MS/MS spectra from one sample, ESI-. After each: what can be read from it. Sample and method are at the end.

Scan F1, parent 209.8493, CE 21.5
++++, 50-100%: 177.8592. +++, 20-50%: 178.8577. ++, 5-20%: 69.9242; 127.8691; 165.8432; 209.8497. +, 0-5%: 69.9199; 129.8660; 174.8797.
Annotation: Reads as inorganic or metal-containing ion. Observed at 2050 s.

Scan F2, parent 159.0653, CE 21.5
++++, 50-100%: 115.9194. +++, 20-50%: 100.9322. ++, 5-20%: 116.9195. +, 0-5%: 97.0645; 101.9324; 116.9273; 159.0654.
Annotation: Reads as inorganic or metal-containing ion. The spectrum may be mixed. Observed at 2050 s.

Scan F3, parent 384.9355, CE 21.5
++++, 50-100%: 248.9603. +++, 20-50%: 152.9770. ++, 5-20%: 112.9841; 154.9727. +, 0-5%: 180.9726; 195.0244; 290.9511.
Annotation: Reads as inorganic or metal-containing ion. Observed at 2050 s.

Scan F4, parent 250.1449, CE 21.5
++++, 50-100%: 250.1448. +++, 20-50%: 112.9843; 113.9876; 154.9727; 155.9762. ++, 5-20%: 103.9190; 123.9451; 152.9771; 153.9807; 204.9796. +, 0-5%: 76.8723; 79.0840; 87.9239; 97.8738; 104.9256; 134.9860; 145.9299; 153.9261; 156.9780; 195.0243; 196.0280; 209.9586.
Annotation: Reads as inorganic or metal-containing ion. The spectrum may be mixed. Observed at 2046 s.

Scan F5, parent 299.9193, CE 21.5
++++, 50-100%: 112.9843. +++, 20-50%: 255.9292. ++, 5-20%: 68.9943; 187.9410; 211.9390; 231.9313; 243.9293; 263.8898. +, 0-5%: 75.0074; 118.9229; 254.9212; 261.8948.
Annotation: Reads as inorganic or metal-containing ion. Observed at 2051 s.

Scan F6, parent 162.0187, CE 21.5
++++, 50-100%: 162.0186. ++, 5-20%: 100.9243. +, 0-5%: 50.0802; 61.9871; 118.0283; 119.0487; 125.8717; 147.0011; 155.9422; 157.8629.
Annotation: Reads as inorganic or metal-containing ion. A better scan would help confirm this. Observed at 2049 s.

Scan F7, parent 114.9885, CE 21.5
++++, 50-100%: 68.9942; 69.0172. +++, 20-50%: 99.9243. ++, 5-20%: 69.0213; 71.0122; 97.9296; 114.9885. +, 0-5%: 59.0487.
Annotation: Reads as inorganic or metal-containing ion. A better scan would help confirm this. Observed at 2049 s.

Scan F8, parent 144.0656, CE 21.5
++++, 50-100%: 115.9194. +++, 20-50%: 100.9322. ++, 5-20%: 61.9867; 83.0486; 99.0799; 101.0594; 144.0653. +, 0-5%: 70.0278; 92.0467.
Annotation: Reads as inorganic or metal-containing ion. Observed at 2046 s.

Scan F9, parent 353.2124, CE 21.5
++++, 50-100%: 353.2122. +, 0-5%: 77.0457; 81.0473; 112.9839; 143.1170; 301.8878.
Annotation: Ion formula probably C23H29O3-. Observed at 2051 s.

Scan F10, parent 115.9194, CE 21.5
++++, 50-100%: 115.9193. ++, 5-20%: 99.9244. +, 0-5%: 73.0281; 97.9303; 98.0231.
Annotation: Reads as inorganic or metal-containing ion. Observed at 2049 s.

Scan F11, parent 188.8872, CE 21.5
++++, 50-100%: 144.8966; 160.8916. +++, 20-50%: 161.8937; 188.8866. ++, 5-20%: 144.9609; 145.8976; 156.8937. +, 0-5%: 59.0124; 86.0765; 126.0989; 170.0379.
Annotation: Reads as inorganic or metal-containing ion. Observed at 2047 s.

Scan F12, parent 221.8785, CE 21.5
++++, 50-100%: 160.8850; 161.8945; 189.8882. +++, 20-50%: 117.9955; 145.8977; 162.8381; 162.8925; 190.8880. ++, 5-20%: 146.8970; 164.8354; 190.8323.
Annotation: Reads as inorganic or metal-containing ion. Observed at 2050 s.

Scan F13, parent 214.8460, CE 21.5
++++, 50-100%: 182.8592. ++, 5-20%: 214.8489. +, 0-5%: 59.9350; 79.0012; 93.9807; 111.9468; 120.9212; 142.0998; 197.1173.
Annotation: Reads as inorganic or metal-containing ion. A better scan would help confirm this. The spectrum may be mixed. Observed at 2047 s.

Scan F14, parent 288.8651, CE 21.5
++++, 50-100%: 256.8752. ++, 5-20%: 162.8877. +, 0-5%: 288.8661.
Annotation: Reads as inorganic or metal-containing ion. A better scan would help confirm this. Observed at 2045 s.

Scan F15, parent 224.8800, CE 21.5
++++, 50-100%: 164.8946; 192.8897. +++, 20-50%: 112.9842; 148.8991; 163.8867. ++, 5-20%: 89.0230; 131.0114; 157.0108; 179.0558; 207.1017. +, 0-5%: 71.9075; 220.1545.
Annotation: Reads as inorganic or metal-containing ion. Observed at 2052 s.

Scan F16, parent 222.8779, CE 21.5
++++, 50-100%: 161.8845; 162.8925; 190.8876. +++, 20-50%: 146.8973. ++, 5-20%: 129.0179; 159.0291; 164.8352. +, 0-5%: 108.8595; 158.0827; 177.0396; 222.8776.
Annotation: Reads as inorganic or metal-containing ion. Observed at 2051 s.

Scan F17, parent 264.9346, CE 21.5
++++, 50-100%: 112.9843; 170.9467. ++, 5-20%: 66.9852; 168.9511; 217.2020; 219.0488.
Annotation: Reads as inorganic or metal-containing ion. Observed at 2051 s.

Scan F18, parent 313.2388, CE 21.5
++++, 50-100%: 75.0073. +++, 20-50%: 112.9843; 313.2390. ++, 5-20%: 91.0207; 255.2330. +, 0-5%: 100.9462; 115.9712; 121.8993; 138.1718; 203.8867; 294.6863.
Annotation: Likely formula C18H34O4 ([M-H]-, ion C18H33O4-). Observed at 2051 s.

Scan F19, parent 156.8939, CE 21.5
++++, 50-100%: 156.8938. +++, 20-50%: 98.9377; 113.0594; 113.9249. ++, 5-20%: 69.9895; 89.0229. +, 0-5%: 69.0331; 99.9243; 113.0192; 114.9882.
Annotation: Reads as inorganic or metal-containing ion. The spectrum may be mixed. Observed at 2050 s.

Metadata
Organism: Solanum lycopersicum
Mass spectrometer: Thermo Q Exactive Plus Orbitrap
Sample: material: roots; strain: Moneymaker; extract: isopropanol/chloroform/methanol lipid extraction; method: C30 reversed phase, negative mode; treatment: hypoxia (48 h waterlogging); chromatography: Reversed phase; Thermo Accucore C30 (150 x 2.1mm,2.6um)
Project: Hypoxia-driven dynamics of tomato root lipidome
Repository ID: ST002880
